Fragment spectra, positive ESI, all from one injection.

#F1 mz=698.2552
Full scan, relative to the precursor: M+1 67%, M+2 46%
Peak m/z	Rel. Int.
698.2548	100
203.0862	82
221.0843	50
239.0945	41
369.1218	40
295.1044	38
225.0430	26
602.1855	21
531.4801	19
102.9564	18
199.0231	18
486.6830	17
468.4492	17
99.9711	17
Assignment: Likely siloxane background ion. A better scan would help confirm this. Confidence 0.93. RT 1708 s. Collision energy 21.

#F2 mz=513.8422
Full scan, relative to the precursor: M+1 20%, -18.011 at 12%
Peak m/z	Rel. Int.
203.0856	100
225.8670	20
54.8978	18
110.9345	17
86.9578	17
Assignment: Likely inorganic or metal-containing ion. Confidence 0.65. RT 1742 s. Collision energy 21.

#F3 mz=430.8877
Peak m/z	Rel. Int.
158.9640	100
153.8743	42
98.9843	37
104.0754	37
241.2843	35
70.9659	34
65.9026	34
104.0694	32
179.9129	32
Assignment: Likely inorganic or metal-containing ion. Confidence 0.65. The spectrum may be mixed. RT 1748 s. Collision energy 21.

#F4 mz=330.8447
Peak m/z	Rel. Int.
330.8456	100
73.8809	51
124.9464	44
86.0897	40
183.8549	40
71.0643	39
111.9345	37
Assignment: Likely inorganic or metal-containing ion. Confidence 0.65. RT 1748 s. Collision energy 21.

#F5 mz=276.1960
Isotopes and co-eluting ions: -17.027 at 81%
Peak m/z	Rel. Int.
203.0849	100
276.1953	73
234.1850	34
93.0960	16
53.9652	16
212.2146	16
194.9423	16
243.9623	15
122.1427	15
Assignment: Ion formula probably C17H26NO2+. A better scan would help confirm this. Much of the strong signal is not assigned to this ion. RT 1759 s. Collision energy 21.

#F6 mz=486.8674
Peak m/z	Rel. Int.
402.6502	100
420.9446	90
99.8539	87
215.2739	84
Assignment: Likely inorganic or metal-containing ion. Confidence 0.65. RT 1787 s. Collision energy 21.

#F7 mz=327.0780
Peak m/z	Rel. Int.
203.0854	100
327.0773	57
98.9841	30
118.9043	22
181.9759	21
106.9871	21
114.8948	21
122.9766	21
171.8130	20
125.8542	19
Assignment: Ranked ion formulas (unconfirmed): C18H16O4P+, score 0.72. The first would be C18H15O4P as [M+H]+. If C18H16O4P+: peaks explained: 203.0854 C16H11+, 98.9841 H4O4P+. The spectrum may be mixed. RT 1795 s. Collision energy 21.

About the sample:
Sample origin: Homo sapiens; human cytomegalovirus
Instrument: Thermo Orbitrap Exploris 240
Strain: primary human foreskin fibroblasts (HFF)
Material: cultured primary fibroblast cells
Treatment: HCMV infection with vehicle (water)
Method: positive mode, reversed phase C18
Time: 72 hours post infection
Sample: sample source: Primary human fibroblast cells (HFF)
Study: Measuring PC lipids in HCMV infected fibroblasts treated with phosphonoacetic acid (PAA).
